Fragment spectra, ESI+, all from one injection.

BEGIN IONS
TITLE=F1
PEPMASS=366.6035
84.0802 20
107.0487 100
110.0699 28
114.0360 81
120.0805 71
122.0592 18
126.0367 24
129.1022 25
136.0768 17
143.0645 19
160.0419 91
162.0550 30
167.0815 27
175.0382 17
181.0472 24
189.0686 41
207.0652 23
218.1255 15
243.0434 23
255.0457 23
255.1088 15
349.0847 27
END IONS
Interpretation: By mass alone: 129.1022 C6H13N2O+, 120.0805 C8H10N+, 84.0802 C5H10N+. No confident formula. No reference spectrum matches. Retention 189 s.

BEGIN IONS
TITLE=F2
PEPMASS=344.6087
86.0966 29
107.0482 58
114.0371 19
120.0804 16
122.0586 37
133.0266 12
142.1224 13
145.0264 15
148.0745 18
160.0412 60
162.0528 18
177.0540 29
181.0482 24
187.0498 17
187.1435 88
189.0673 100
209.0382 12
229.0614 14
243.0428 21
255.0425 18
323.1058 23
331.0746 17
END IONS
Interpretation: By mass alone: 142.1224 C8H16NO+, 120.0804 C8H10N+, 86.0966 C5H12N+. No confident formula. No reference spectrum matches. Retention 189 s.

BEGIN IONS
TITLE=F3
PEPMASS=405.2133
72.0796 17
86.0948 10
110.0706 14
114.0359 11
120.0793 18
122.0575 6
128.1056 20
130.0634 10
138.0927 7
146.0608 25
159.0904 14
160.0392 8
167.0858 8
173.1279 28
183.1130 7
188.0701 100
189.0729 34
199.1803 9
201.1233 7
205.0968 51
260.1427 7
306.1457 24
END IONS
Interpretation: Likely CC(C)C(N)C(=O)NC(C(=O)NC(Cc1c[nH]c2ccccc12)C(=O)O)C(C)O or a close isomer (C20H28N4O5, [M+H]+). Class: Polypeptides. Estimated probability 0.71. Retention 189 s.
Peak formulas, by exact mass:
- 72.0796 = C4H10N+
- 110.0706 = C5H8N3+
- 128.1056 = C7H14NO+
- 159.0904 = C10H11N2+
- 160.0392 = C9H6NO2+
- 167.0858 = C13H11+
- 173.1279 = C8H17N2O2+
- 183.1130 = C9H15N2O2+
- 188.0701 = C11H10NO2+
- 199.1803 = C11H23N2O+
- 201.1233 = C9H17N2O3+
- 205.0968 = C11H13N2O2+
- 260.1427 = C19H18N+ (loss of CH11N3O5)
Structure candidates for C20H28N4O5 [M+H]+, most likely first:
- CC(C)C(N)C(=O)NC(C(=O)NC(Cc1c[nH]c2ccccc12)C(=O)O)C(C)O (0.71)
- not listed (0.29)

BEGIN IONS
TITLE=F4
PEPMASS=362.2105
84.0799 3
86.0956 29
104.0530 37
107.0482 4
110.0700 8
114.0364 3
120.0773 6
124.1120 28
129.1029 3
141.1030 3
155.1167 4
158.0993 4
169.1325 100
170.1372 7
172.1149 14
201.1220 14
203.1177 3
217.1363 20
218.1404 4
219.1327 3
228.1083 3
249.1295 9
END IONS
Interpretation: Likely formula C16H31N3O4S ([M+H]+, ion C16H32N3O4S+). Class: Carboxylic acids and derivatives. Estimated probability 0.98. Retention 191 s.
Peak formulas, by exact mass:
- 86.0956 = C5H12N+
- 104.0530 = C4H10NS+
- 110.0700 = C5H8N3+
- 124.1120 = C8H14N+
- 158.0993 = C8H16NS+
- 169.1325 = C9H17N2O+ (loss of C7H15NO3S)
- 172.1149 = C9H18NS+ (loss of C7H14N2O4)
- 201.1220 = C9H17N2O3+ (loss of C7H15NOS)
- 217.1363 = C10H21N2OS+ (loss of C6H11NO3)
- 249.1295 = C15H21OS+ (loss of CH11N3O3)
Structure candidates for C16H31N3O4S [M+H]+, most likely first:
- Met-Ile-Val, CCC(C)C(NC(=O)C(N)CCSC)C(=O)NC(C(=O)O)C(C)C (0.04)
- Ile-Met-Val, CCC(C)C(N)C(=O)NC(CCSC)C(=O)NC(C(=O)O)C(C)C (0.03)
- Leu-Met-Val, CSCCC(NC(=O)C(N)CC(C)C)C(=O)NC(C(=O)O)C(C)C (0.03)
- not listed (0.90)

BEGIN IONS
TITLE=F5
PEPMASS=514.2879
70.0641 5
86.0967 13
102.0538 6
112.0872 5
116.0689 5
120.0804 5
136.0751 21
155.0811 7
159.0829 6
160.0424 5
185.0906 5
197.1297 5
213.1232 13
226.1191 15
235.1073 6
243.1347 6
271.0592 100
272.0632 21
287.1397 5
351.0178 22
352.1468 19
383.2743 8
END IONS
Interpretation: By mass alone: 155.0811 C7H11N2O2+, 120.0804 C8H10N+, 102.0538 C4H8NO2+, 86.0967 C5H12N+, 70.0641 C4H8N+. No confident formula. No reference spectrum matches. Retention 191 s.

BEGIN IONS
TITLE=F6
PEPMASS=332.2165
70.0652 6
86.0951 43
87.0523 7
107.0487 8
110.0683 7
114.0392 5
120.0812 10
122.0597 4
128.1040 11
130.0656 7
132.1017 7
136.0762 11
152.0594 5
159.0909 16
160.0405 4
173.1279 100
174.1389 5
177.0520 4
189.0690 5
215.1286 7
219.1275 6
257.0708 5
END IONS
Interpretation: Likely formula C15H29N3O5 ([M+H]+, ion C15H30N3O5+). A better scan would help confirm this. Estimated probability 0.81. Retention 191 s.
Peak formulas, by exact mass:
- 70.0652 = C4H8N+
- 107.0487 = C7H7O+
- 120.0812 = C8H10N+
- 122.0597 = C7H8NO+
- 130.0656 = C9H8N+
- 132.1017 = C6H14NO2+
- 136.0762 = C8H10NO+ (loss of C7H20N2O4)
- 159.0909 = C10H11N2+ (loss of C5H19NO5)
- 173.1279 = C8H17N2O2+ (loss of C7H13NO3)
Structure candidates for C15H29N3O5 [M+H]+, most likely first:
- Val-Thr-Ile, CCC(C)C(NC(=O)C(NC(=O)C(N)C(C)C)C(C)O)C(=O)O (0.08)
- Val-Thr-Leu, CC(C)CC(NC(=O)C(NC(=O)C(N)C(C)C)C(C)O)C(=O)O (0.03)
- not listed (0.89)

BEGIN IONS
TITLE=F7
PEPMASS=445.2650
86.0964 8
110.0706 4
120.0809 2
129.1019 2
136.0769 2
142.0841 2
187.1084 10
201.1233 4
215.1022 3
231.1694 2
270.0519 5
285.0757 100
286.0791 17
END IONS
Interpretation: Ion formula C20H37N4O7+; adduct and structure open. A better scan would help confirm this. Much of the strong signal is not assigned to this ion. Retention 191 s.

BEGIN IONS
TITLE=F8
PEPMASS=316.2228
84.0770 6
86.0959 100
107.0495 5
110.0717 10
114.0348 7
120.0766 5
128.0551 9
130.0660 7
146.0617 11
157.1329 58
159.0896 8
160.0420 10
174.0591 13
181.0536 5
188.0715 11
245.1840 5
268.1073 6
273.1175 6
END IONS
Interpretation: Best ion formula, uncertain: C15H30N3O4+. A better scan would help confirm this. Estimated probability 0.69. Retention 192 s.
Peak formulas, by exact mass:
- 86.0959 = C5H12N+
- 107.0495 = C7H7O+
- 110.0717 = C5H8N3+
- 120.0766 = C3H10N3O2+ (loss of C12H20O2)
- 157.1329 = C8H17N2O+ (loss of C7H13NO3)
- 245.1840 = C12H25N2O3+ (loss of C3H5NO)

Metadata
Organism: Acinonyx jubatus
MS platform: maXis
This injection: material: feces; method: C18 positive ESI maXis; health: healthy
Title: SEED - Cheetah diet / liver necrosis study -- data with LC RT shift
